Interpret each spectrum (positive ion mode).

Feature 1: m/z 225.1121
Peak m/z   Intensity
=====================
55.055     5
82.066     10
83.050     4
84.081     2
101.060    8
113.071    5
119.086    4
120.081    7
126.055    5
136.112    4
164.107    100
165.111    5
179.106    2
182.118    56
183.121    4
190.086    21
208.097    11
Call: Composition C12H17O4+; not identified further. Another ion of the same compound would help confirm this. Some main peaks are unassigned, so the spectrum may be mixed. Elutes at 164 s.

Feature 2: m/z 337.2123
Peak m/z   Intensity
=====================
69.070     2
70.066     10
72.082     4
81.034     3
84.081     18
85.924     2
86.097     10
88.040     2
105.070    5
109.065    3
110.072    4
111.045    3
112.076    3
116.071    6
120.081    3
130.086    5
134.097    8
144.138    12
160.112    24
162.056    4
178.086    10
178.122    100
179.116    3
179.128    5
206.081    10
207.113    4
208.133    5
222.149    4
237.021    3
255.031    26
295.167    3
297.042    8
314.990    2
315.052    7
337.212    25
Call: C18H29N2O4+; most likely C18H28N2O4 as [M+H]+. No structure assigned. Confidence 0.76. Elutes at 165 s.
Fragment ions: 337.212 precursor | 208.133 C12H18NO2+ | 207.113 C11H15N2O2+ | 206.081 C11H12NO3+ | 178.122 C11H16NO+ | 178.086 C10H12NO2+ | 160.112 C11H14N+ | 144.138 C8H18NO+ | 134.097 C9H12N+ | 130.086 C6H12NO2+ | 116.071 C5H10NO2+ | 105.070 C8H9+ | 86.097 C5H12N+ | 84.081 C5H10N+ | 70.066 C4H8N+

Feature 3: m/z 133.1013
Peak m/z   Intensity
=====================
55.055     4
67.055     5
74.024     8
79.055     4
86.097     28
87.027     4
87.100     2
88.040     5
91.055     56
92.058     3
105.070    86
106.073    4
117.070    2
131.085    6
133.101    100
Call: Neutral losses: C2H4 to 105.070, C3H6 to 91.055. Low-mass fragments fit 131.085 C10H11+, 105.070 C8H9+, 91.055 C7H7+, 79.055 C6H7+, 67.055 C5H7+. Possible markers: 91.055 (benzyl or tropylium). Elutes at 166 s.

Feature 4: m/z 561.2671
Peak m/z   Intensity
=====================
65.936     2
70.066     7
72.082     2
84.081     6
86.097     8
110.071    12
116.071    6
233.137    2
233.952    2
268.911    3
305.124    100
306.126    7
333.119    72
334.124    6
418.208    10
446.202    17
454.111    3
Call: Low-mass fragments fit 116.071 C5H10NO2+, 110.071 C5H8N3+, 86.097 C5H12N+, 84.081 C5H10N+, 70.066 C4H8N+. Elutes at 167 s.

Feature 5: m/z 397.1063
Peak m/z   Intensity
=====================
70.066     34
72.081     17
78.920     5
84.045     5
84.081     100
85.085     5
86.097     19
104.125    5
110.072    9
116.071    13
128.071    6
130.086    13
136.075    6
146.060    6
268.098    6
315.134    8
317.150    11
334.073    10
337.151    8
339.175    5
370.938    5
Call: Formula candidates: C17H21N2O7S+ (78% of fragment height). If right, neutral C17H20N2O7S, [M+H]+. Assuming C17H21N2O7S+: peaks explained: 334.073 C16H16NO5S+, 317.150 C17H21N2O4+, 315.134 C17H19N2O4+, 268.098 C16H14NO3+, 146.060 C9H8NO+, 136.075 C8H10NO+, 130.086 C6H12NO2+, 128.071 C6H10NO2+, 116.071 C5H10NO2+, 86.097 C5H12N+, 84.081 C5H10N+, 84.045 C4H6NO+, 72.081 C4H10N+, 70.066 C4H8N+. Neutral losses: SO3 to 317.150. Elutes at 168 s.

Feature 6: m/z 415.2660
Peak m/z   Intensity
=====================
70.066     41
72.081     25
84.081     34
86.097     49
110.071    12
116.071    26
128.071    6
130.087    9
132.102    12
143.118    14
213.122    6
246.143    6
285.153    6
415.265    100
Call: Formula candidates: C18H35N6O5+ (95% of fragment height). Low-mass fragments fit 143.118 C7H15N2O+, 132.102 C6H14NO2+, 130.087 C6H12NO2+, 128.071 C6H10NO2+, 116.071 C5H10NO2+, 110.071 C5H8N3+, 86.097 C5H12N+, 84.081 C5H10N+, 72.081 C4H10N+, 70.066 C4H8N+. Possible markers: 110.071 (histidine immonium), 86.097 (leucine or isoleucine immonium), 84.081 (lysine or pipecolate immonium). Elutes at 168 s.

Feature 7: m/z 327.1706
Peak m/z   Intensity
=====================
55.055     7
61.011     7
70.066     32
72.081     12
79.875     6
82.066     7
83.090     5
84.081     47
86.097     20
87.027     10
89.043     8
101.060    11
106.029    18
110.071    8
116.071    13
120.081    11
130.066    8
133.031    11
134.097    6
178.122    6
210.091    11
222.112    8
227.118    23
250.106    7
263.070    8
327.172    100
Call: Formula candidates: C19H23N2O3+ (72% of fragment height). Low-mass fragments fit 134.097 C9H12N+, 130.066 C9H8N+, 120.081 C8H10N+, 116.071 C5H10NO2+, 110.071 C5H8N3+, 101.060 C5H9O2+, 86.097 C5H12N+, 84.081 C5H10N+, 82.066 C5H8N+, 72.081 C4H10N+, 70.066 C4H8N+, 55.055 C4H7+. Possible markers: 130.066 (indole methylene), 120.081 (phenylalanine immonium), 110.071 (histidine immonium). Elutes at 168 s.

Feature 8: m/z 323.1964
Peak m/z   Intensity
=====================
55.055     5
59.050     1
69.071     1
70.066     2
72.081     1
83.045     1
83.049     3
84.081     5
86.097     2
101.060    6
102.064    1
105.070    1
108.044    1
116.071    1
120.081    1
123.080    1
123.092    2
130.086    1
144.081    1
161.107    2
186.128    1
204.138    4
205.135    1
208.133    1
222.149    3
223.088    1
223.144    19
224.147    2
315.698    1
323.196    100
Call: Tentative composition C17H27N2O4+. The call may need more than this one scan. Confidence 0.64. Elutes at 169 s.
Fragment ions: 323.196 precursor | 223.144 C12H19N2O2+ | 222.149 C13H20NO2+ | 208.133 C12H18NO2+ | 204.138 C13H18NO+ | 161.107 C10H13N2+ | 130.086 C6H12NO2+ | 123.092 C7H11N2+ | 120.081 C8H10N+ | 116.071 C5H10NO2+ | 101.060 C5H9O2+ | 86.097 C5H12N+ | 84.081 C5H10N+ | 83.049 C5H7O+ | 70.066 C4H8N+ | 59.050 C3H7O+ | 55.055 C4H7+

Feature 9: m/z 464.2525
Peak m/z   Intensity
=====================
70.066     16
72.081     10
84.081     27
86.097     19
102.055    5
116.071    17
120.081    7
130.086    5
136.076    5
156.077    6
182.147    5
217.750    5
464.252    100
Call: Tentative composition C25H35N3NaO4+. Another ion of the same compound would help confirm this. Confidence 0.86. Elutes at 169 s.
Fragment ions: 464.252 precursor | 156.077 C6H10N3O2+ | 136.076 C8H10NO+ | 130.086 C6H12NO2+ | 120.081 C8H10N+ | 116.071 C5H10NO2+ | 102.055 C4H8NO2+ | 86.097 C5H12N+ | 84.081 C5H10N+ | 72.081 C4H10N+ | 70.066 C4H8N+

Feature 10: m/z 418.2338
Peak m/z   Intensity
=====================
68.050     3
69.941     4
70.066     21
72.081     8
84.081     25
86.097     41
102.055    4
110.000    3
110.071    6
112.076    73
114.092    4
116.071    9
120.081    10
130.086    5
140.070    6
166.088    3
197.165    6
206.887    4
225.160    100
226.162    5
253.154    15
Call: Formula candidates: C22H32N3O5+ (89% of fragment height). Low-mass fragments fit 120.081 C8H10N+, 116.071 C5H10NO2+, 112.076 C6H10NO+, 110.071 C5H8N3+, 86.097 C5H12N+, 84.081 C5H10N+, 72.081 C4H10N+, 70.066 C4H8N+. Possible markers: 86.097 (leucine or isoleucine immonium), 84.081 (lysine or pipecolate immonium), 70.066 (proline immonium). Elutes at 171 s.

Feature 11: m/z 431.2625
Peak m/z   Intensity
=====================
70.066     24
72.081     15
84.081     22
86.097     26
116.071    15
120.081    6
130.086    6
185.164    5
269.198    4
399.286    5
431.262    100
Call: Tentative composition C21H36N4NaO4+. Another ion of the same compound would help confirm this. Confidence 0.76. Elutes at 172 s.
Fragment ions: 431.262 precursor | 269.198 C13H25N4O2+ | 185.164 C10H21N2O+ | 130.086 C6H12NO2+ | 120.081 C8H10N+ | 116.071 C5H10NO2+ | 86.097 C5H12N+ | 84.081 C5H10N+ | 72.081 C4H10N+ | 70.066 C4H8N+

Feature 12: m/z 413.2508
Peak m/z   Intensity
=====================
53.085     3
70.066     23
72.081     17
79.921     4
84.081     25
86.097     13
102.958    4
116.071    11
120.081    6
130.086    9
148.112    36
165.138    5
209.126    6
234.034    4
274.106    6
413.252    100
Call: Low-mass fragments fit 148.112 C10H14N+, 130.086 C6H12NO2+, 120.081 C8H10N+, 116.071 C5H10NO2+, 86.097 C5H12N+, 84.081 C5H10N+, 72.081 C4H10N+, 70.066 C4H8N+. Possible markers: 120.081 (phenylalanine immonium), 86.097 (leucine or isoleucine immonium), 84.081 (lysine or pipecolate immonium). Elutes at 172 s.

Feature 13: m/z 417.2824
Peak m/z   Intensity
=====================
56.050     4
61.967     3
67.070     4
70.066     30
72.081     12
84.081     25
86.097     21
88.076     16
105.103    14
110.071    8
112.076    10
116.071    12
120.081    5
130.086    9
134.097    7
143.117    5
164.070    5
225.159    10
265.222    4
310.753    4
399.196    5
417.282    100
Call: Low-mass fragments fit 134.097 C9H12N+, 130.086 C6H12NO2+, 120.081 C8H10N+, 116.071 C5H10NO2+, 112.076 C6H10NO+, 110.071 C5H8N3+, 105.103 C4H13N2O+, 88.076 C4H10NO+, 86.097 C5H12N+, 84.081 C5H10N+, 72.081 C4H10N+, 70.066 C4H8N+, 56.050 C3H6N+. Possible markers: 120.081 (phenylalanine immonium), 110.071 (histidine immonium), 86.097 (leucine or isoleucine immonium). Elutes at 173 s.

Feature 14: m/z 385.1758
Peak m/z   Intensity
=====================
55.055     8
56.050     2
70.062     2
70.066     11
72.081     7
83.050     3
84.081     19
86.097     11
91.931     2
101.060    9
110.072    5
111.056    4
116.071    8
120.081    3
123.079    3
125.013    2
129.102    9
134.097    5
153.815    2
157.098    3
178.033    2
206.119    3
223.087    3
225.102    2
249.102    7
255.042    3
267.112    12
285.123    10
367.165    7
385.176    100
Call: Neutral losses: H2O to 367.165. Low-mass fragments fit 157.098 C7H13N2O2+, 134.097 C9H12N+, 129.102 C6H13N2O+, 120.081 C8H10N+, 116.071 C5H10NO2+, 111.056 C5H7N2O+, 101.060 C5H9O2+, 86.097 C5H12N+, 84.081 C5H10N+, 72.081 C4H10N+, 70.066 C4H8N+, 55.055 C4H7+. Possible markers: 120.081 (phenylalanine immonium), 86.097 (leucine or isoleucine immonium), 84.081 (lysine or pipecolate immonium). Elutes at 174 s.

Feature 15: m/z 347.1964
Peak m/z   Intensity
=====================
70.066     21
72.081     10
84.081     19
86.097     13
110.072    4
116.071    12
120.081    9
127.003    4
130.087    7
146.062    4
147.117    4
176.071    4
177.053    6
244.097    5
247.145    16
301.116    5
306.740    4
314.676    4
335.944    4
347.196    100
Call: Tentative composition C19H27N2O4+. Another ion of the same compound would help confirm this. Confidence 0.76. Elutes at 174 s.
Fragment ions: 347.196 precursor | 247.145 C14H19N2O2+ | 244.097 C14H14NO3+ | 176.071 C10H10NO2+ | 147.117 C11H15+ | 130.087 C6H12NO2+ | 127.003 C5H3O4+ | 120.081 C8H10N+ | 116.071 C5H10NO2+ | 86.097 C5H12N+ | 84.081 C5H10N+ | 72.081 C4H10N+ | 70.066 C4H8N+

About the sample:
Organism or sample type: Rattus norvegicus
Mass spectrometer: Q Exactive
Treatment: control diet
Latitude and longitude as deposited: 42.06 N, 87.67 W
Extract: methanol-water methanol-water (1:1)
Material: feces
Method: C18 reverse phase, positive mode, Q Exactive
Time: time point 1
Strain: Sprague Dawley
Data set: ONR Primary - Stool and Plasma
Keywords: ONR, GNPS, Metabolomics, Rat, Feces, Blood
